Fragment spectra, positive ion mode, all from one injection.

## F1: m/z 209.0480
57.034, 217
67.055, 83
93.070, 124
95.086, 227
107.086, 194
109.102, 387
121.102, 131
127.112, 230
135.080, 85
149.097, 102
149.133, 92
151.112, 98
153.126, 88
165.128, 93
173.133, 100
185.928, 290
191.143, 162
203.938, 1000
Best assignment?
Likely inorganic or metal-containing ion. This scan alone may not settle the call. Estimated probability 0.78. Retention time: 10.5 min.

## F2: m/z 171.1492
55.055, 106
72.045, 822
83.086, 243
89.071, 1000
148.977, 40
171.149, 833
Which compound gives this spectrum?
Likely formula C9H18N2O ([M+H]+, ion C9H19N2O+). Estimated probability 0.90. Retention time: 11.1 min.
Annotated peaks: 55.055: C4H7+; 72.045: C3H6NO+; 83.086: C6H11+; 89.071: C3H9N2O+; 171.149: C9H19N2O+ (precursor)
Ranked candidates for C9H18N2O [M+H]+: 3-Cyclohexyl-1,1-dimethylurea, CN(C)C(=O)NC1CCCCC1: 28%; other: 72%

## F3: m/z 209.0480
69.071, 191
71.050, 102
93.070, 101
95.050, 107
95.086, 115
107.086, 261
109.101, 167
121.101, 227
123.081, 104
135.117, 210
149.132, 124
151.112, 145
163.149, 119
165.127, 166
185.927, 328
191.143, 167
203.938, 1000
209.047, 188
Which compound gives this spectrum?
Likely inorganic or metal-containing ion. This scan alone may not settle the call. Estimated probability 0.78. Retention time: 11.1 min.

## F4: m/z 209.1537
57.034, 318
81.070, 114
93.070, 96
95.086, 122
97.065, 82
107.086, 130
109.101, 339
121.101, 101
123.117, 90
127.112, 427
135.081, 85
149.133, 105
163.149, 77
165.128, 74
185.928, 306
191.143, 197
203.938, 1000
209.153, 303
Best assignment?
Ion formula C13H21O2+; adduct and structure open. Estimated probability 0.99. Retention time: 10.4 min.
Annotated peaks: 57.034: C3H5O+; 81.070: C6H9+; 93.070: C7H9+; 95.086: C7H11+; 97.065: C6H9O+; 107.086: C8H11+; 109.101: C8H13+; 121.101: C9H13+; 123.117: C9H15+; 127.112: C8H15O+; 135.081: C9H11O+; 149.133: C11H17+; 163.149: C12H19+; 165.128: C11H17O+; 191.143: C13H19O+; 209.153: C13H21O2+ (precursor)

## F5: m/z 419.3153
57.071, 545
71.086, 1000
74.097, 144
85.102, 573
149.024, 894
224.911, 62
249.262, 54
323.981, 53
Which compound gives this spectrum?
Fragments with one fitting formula: 85.102 C6H13+, 74.097 C4H12N+, 71.086 C5H11+. Retention time: 10.7 min.

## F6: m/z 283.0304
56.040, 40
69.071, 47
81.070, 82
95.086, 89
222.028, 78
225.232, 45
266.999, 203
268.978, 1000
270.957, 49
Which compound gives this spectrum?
Likely inorganic or metal-containing ion. Estimated probability 0.80. Retention time: 10.4 min.

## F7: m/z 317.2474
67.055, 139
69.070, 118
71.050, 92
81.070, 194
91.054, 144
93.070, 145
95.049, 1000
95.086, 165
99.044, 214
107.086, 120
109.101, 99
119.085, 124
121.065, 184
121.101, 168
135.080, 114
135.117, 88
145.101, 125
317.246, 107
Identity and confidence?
Likely formula C21H32O2 ([M+H]+, ion C21H33O2+). Estimated probability 0.71. Retention time: 10.8 min.
Annotated peaks: 67.055: C5H7+; 69.070: C5H9+; 71.050: C4H7O+; 81.070: C6H9+; 91.054: C7H7+; 93.070: C7H9+; 95.049: C6H7O+; 95.086: C7H11+; 99.044: C5H7O2+; 107.086: C8H11+; 109.101: C8H13+; 119.085: C9H11+; 121.065: C8H9O+; 121.101: C9H13+; 135.080: C9H11O+; 135.117: C10H15+; 145.101: C11H13+; 317.246: C21H33O2+ (precursor)

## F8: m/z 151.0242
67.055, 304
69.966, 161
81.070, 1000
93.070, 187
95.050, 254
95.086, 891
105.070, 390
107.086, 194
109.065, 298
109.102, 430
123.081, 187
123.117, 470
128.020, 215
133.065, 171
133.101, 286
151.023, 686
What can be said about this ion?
Unassigned. Retention time: 10.3 min.

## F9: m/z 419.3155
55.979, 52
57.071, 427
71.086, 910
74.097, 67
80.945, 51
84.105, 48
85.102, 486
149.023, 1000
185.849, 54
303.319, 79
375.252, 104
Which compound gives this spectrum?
Ranked ion formulas (unconfirmed): C26H43O4+ (score 0.88, explains 52%). The first would be C26H42O4 as [M+H]+. Under C26H43O4+: fragments: 149.023 C8H5O3+, 85.102 C6H13+, 71.086 C5H11+, 57.071 C4H9+. Retention time: 10.2 min.

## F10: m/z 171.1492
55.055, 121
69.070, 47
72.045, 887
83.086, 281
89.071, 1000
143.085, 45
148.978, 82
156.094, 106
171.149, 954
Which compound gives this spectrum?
Likely formula C9H18N2O ([M+H]+, ion C9H19N2O+). Estimated probability 0.89. Retention time: 10.9 min.
Annotated peaks: 55.055: C4H7+; 69.070: C5H9+; 72.045: C3H6NO+; 83.086: C6H11+; 89.071: C3H9N2O+; 171.149: C9H19N2O+ (precursor)
Ranked candidates for C9H18N2O [M+H]+: 3-Cyclohexyl-1,1-dimethylurea, CN(C)C(=O)NC1CCCCC1: 28%; other: 72%

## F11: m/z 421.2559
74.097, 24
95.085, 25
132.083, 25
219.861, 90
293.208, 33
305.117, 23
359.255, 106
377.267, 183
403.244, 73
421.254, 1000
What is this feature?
Neutral losses: CO2 to 377.267. Fragments with one fitting formula: 74.097 C4H12N+. Retention time: 10.6 min.

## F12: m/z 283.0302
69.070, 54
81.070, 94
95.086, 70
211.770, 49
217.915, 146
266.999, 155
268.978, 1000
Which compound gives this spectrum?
Likely inorganic or metal-containing ion. This scan alone may not settle the call. Estimated probability 0.78. Retention time: 10.5 min.

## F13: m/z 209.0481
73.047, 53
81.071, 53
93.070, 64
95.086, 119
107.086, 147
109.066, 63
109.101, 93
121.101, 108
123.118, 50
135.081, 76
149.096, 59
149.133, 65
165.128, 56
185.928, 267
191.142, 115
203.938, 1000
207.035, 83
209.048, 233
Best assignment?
Likely inorganic or metal-containing ion. This scan alone may not settle the call. Estimated probability 0.78. Retention time: 10.2 min.

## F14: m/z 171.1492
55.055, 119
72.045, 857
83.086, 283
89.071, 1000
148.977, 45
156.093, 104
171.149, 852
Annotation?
Likely formula C9H18N2O ([M+H]+, ion C9H19N2O+). Estimated probability 0.90. Retention time: 10.8 min.
Annotated peaks: 55.055: C4H7+; 72.045: C3H6NO+; 83.086: C6H11+; 89.071: C3H9N2O+; 171.149: C9H19N2O+ (precursor)
Ranked candidates for C9H18N2O [M+H]+: 3-Cyclohexyl-1,1-dimethylurea, CN(C)C(=O)NC1CCCCC1: 28%; other: 72%

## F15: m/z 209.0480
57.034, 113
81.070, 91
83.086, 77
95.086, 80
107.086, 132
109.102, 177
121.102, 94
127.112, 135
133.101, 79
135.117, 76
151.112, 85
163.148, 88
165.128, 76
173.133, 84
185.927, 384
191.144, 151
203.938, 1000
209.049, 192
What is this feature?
Likely inorganic or metal-containing ion. This scan alone may not settle the call. Estimated probability 0.78. Retention time: 10.3 min.

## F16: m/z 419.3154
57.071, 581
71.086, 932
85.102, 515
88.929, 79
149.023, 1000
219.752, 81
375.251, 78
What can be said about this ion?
Fragments with one fitting formula: 85.102 C6H13+, 71.086 C5H11+. Retention time: 10.4 min.

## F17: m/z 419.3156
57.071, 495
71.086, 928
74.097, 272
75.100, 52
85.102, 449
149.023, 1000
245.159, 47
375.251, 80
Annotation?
Fragments with one fitting formula: 85.102 C6H13+, 74.097 C4H12N+, 71.086 C5H11+. Retention time: 11.1 min.

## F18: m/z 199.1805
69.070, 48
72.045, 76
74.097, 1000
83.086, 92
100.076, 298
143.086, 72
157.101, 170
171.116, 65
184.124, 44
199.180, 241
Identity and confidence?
[M+H]+ of C11H22N2O; a weak lead is 3-cyclohexyl-1,1-diethylurea, CCN(CC)C(=O)NC1CCCCC1 or something close to it. Estimated probability 0.50. Retention time: 11.0 min.
Annotated peaks: 69.070: C5H9+; 72.045: C3H6NO+; 74.097: C4H12N+; 83.086: C6H11+; 100.076: C5H10NO+; 199.180: C11H23N2O+ (precursor)
Ranked candidates for C11H22N2O [M+H]+: 3-cyclohexyl-1,1-diethylurea, CCN(CC)C(=O)NC1CCCCC1: 27%; other: 73%

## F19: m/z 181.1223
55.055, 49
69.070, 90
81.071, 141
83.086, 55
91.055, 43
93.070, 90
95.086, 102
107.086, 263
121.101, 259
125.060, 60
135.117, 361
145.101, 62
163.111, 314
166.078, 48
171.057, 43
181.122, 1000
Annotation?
Likely Dihydroactinidiolide, CC1(C)CCCC2(C)OC(=O)C=C12 (C11H16O2, [M+H]+). Estimated probability 0.81. Retention time: 10.5 min.
Annotated peaks: 55.055: C4H7+; 69.070: C5H9+; 81.071: C6H9+; 83.086: C6H11+; 91.055: C7H7+; 93.070: C7H9+; 95.086: C7H11+; 107.086: C8H11+; 121.101: C9H13+; 125.060: C7H9O2+; 135.117: C10H15+; 145.101: C11H13+; 163.111: C11H15O+; 181.122: C11H17O2+ (precursor)
Ranked candidates for C11H16O2 [M+H]+: Dihydroactinidiolide, CC1(C)CCCC2(C)OC(=O)C=C12: 81%; other: 19%

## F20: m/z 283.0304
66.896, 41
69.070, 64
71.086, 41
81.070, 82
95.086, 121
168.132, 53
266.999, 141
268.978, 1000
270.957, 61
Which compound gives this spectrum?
Likely inorganic or metal-containing ion. This scan alone may not settle the call. Estimated probability 0.78. Retention time: 10.8 min.

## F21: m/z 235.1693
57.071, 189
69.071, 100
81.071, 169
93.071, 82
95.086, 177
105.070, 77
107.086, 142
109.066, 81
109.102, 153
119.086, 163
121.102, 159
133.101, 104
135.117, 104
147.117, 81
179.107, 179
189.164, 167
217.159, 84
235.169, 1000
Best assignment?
Likely formula C15H22O2 ([M+H]+, ion C15H23O2+). Estimated probability 0.82. Retention time: 10.8 min.
Annotated peaks: 57.071: C4H9+; 69.071: C5H9+; 81.071: C6H9+; 93.071: C7H9+; 95.086: C7H11+; 105.070: C8H9+; 107.086: C8H11+; 109.066: C7H9O+; 109.102: C8H13+; 119.086: C9H11+; 121.102: C9H13+; 133.101: C10H13+; 135.117: C10H15+; 147.117: C11H15+; 179.107: C11H15O2+; 189.164: C14H21+; 217.159: C15H21O+; 235.169: C15H23O2+ (precursor)

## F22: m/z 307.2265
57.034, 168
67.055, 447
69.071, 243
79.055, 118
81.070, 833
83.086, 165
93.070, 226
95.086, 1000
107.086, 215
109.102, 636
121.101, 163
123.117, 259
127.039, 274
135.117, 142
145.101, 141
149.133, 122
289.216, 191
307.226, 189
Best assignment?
Ion formula C19H31O3+; adduct and structure open. This scan alone may not settle the call. Estimated probability 0.97. Retention time: 10.6 min.
Annotated peaks: 57.034: C3H5O+; 67.055: C5H7+; 69.071: C5H9+; 79.055: C6H7+; 81.070: C6H9+; 83.086: C6H11+; 93.070: C7H9+; 95.086: C7H11+; 107.086: C8H11+; 109.102: C8H13+; 121.101: C9H13+; 123.117: C9H15+; 127.039: C6H7O3+; 135.117: C10H15+; 145.101: C11H13+; 149.133: C11H17+; 289.216: C19H29O2+; 307.226: C19H31O3+ (precursor)

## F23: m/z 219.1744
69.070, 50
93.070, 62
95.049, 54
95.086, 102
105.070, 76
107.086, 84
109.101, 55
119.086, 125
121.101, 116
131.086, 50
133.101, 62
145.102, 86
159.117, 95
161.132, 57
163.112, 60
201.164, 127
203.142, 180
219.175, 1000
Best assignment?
Ion formula C15H23O+; adduct and structure open. Estimated probability 1.00. Retention time: 10.2 min.
Annotated peaks: 69.070: C5H9+; 93.070: C7H9+; 95.049: C6H7O+; 95.086: C7H11+; 105.070: C8H9+; 107.086: C8H11+; 109.101: C8H13+; 119.086: C9H11+; 121.101: C9H13+; 131.086: C10H11+; 133.101: C10H13+; 145.102: C11H13+; 159.117: C12H15+; 161.132: C12H17+; 163.112: C11H15O+; 201.164: C15H21+; 219.175: C15H23O+ (precursor)

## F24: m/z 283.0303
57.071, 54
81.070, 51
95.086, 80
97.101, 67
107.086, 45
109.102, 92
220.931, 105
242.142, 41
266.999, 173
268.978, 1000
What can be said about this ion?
Likely inorganic or metal-containing ion. Estimated probability 0.80. Retention time: 10.6 min.

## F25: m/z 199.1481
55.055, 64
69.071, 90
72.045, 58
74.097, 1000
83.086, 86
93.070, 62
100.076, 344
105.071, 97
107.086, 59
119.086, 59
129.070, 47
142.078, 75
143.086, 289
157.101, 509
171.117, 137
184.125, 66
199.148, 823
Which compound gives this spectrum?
Ion formula probably C15H19+. Retention time: 11.0 min.

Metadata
Organism or sample type: Nostoc punctiforme PCC 73102
Acquired on: Q Exactive HF
Method: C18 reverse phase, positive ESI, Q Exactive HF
Extract: solid-phase extraction of supernatant
Material: culture supernatant (SPE)
Data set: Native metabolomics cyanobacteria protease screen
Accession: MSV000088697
